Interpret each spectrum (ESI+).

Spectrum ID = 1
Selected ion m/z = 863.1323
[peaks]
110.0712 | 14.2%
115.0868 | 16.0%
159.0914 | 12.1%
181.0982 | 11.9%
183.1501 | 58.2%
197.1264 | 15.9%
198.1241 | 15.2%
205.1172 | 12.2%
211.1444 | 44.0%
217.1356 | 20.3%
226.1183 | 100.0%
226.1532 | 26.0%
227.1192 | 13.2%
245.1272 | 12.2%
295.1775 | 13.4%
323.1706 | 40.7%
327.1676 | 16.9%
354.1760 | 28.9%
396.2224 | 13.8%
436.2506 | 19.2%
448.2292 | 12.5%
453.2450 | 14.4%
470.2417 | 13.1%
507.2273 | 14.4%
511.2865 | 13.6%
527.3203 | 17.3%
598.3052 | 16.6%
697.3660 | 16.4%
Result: Low-mass fragments fit 159.0914 C10H11N2+, 115.0868 C5H11N2O+, 110.0712 C5H8N3+. Eluted at 304 s.

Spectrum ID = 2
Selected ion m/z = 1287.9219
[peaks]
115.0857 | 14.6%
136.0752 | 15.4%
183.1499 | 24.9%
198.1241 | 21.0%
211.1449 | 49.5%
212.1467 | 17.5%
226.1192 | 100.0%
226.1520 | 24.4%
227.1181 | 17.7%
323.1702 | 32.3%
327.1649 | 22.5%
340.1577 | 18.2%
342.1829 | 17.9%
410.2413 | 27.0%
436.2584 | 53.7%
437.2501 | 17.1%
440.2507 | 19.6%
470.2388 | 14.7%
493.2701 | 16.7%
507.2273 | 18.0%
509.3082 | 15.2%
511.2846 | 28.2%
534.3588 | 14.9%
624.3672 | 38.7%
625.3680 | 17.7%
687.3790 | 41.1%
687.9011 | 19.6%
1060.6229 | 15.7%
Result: Low-mass fragments fit 115.0857 C5H11N2O+. Eluted at 300 s.

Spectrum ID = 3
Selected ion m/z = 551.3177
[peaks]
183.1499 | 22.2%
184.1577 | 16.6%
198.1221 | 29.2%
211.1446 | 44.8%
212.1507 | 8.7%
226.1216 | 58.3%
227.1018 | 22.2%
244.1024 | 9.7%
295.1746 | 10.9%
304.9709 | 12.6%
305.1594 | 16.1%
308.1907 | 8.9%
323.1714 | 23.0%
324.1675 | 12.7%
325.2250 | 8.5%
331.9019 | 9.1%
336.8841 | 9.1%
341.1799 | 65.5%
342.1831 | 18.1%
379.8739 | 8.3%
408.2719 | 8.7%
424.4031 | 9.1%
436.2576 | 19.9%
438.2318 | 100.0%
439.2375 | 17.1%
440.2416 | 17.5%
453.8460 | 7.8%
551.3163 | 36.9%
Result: Likely formula C26H42N6O7 ([M+H]+, ion C26H43N6O7+). Confidence 0.95. Eluted at 150 s.
Annotated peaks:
  183.1499 C10H19N2O+
  198.1221 C7H14N6O+•
  211.1446 C11H19N2O2+
  226.1216 C15H16NO+
  227.1018 C10H15N2O4+
  295.1746 C13H27O7+
  323.1714 C15H23N4O4+
  324.1675 C14H22N5O4+
  408.2719 C18H38N3O7+ (loss of C8H5N3)
  440.2416 C24H32N4O4+•
  551.3163 precursor
Ranked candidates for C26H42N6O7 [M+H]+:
  CCC(C)C(N)C(=O)N1CCCC1C(=O)N1CCCC1C(=O)NC(CCC(N)=O)C(=O)N1CCCC1C(=O)O (in silico), p=0.08
  CC(C)CC(N)C(=O)N1CCCC1C(=O)N1CCCC1C(=O)NC(CCC(N)=O)C(=O)N1CCCC1C(=O)O (in silico), p=0.04
  other, p=0.88

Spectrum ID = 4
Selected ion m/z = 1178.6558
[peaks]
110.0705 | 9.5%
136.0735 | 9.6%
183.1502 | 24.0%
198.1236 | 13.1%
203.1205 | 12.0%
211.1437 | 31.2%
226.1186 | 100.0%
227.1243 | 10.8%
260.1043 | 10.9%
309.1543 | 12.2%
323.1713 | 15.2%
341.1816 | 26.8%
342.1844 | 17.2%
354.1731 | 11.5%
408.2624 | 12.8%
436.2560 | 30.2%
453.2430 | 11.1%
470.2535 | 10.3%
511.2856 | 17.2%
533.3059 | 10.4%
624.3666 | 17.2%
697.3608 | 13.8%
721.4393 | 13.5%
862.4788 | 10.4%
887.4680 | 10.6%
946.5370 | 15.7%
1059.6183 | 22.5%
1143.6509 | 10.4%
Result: Low-mass fragments fit 110.0705 C5H8N3+. Eluted at 305 s.

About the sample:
Sample origin: Homo sapiens
Acquired on: maXis
Study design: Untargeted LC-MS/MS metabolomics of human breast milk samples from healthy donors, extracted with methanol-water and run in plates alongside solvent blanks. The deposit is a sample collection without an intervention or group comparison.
Method: positive ESI, C18 RP-UPLC, maXis Impact, 5 uL injection
Material: breast milk
Extract: methanol-water (4:1)
Clinical group: healthy
